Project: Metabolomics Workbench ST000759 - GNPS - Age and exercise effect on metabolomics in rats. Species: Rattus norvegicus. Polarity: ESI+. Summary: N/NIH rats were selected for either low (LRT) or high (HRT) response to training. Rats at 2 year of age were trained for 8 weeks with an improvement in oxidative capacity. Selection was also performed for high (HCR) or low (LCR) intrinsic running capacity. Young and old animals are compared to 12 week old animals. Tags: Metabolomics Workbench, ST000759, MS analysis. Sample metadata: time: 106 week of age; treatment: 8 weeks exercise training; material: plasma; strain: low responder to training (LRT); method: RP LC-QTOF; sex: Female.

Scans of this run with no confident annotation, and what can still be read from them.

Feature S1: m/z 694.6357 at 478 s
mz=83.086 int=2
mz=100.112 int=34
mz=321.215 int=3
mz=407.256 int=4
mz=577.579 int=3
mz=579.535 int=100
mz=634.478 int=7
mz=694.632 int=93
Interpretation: Ion formula probably C43H84NO5+.
Peak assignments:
- 694.632 C43H84NO5+ precursor
- 579.535 C37H71O4+
- 100.112 C6H14N+

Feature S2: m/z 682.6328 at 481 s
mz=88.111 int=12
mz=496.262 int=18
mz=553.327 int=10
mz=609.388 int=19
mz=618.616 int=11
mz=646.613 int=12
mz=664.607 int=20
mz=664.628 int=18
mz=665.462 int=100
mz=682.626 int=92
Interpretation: Losses from the precursor: 2 H2O to 646.613, CH2O2 + H2O to 618.616. No formula scored well. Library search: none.

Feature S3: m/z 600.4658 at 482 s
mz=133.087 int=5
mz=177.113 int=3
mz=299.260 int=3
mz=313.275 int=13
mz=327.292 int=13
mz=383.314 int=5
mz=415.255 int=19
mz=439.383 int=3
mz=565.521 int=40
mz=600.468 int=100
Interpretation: The ion is C30H66NO10+. Class: Organooxygen compounds.
Peak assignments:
- 600.468 C30H66NO10+ precursor
- 415.255 C18H39O10+
- 327.292 C20H39O3+
- 313.275 C19H37O3+
- 299.260 C18H35O3+
- 177.113 C8H17O4+
- 133.087 C6H13O3+

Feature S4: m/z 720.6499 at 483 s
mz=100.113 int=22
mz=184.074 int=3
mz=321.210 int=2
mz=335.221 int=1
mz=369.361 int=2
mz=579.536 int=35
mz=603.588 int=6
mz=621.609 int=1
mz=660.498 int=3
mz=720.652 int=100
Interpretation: Ion formula probably C45H86NO5+.
Ranked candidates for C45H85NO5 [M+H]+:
- CCCCCCCCC=CCCCCCCCC(=O)OCC(COCCN(CC)CC)OC(=O)CCCCCCCC=CCCCCCCCC (25%)
- not listed (75%)
Peak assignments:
- 720.652 C45H86NO5+ precursor
- 603.588 C44H75+
- 579.536 C37H71O4+
- 100.113 C6H14N+

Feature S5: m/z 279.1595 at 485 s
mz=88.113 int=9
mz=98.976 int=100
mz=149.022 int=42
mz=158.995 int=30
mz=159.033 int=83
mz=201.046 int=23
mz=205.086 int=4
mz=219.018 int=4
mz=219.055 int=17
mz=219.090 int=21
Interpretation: Reads as calcium adduct ion (CaC10H27N2O4+).

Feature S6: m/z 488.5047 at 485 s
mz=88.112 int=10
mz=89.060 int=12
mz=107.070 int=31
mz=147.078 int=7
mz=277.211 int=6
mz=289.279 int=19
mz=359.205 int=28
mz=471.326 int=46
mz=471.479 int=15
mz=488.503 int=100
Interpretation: Ion formula probably C30H66NO3+.

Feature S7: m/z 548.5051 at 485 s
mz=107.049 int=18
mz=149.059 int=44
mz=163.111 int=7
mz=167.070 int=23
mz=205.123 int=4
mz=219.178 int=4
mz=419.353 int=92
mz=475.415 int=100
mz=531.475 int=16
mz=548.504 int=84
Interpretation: [M+NH4]+ of C35H62O3; probably Irganox 1076, CCCCCCCCCCCCCCCCCCOC(=O)CCc1cc(C(C)(C)C)c(O)c(C(C)(C)C)c1 or a near isomer. Class: Fatty Acyls.
Ranked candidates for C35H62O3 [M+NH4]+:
- Irganox 1076, CCCCCCCCCCCCCCCCCCOC(=O)CCc1cc(C(C)(C)C)c(O)c(C(C)(C)C)c1 (43%)
- octadecyl 3-(2,3-ditert-butyl-4-hydroxyphenyl)propanoate, CCCCCCCCCCCCCCCCCCOC(=O)CCc1ccc(O)c(C(C)(C)C)c1C(C)(C)C (3%)
- not listed (54%)
Peak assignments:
- 548.504 C35H66NO3+ precursor
- 475.415 C31H55O3+
- 419.353 C27H47O3+
- 167.070 C9H11O3+
- 149.059 C9H9O2+
- 107.049 C7H7O+

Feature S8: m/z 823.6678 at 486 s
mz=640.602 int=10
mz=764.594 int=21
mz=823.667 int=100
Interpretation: [M+Na]+ of SM 41:1;O2, C46H93N2O6P.
Peak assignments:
- 823.667 C46H93N2NaO6P+ precursor
- 764.594 C43H84NNaO6P+
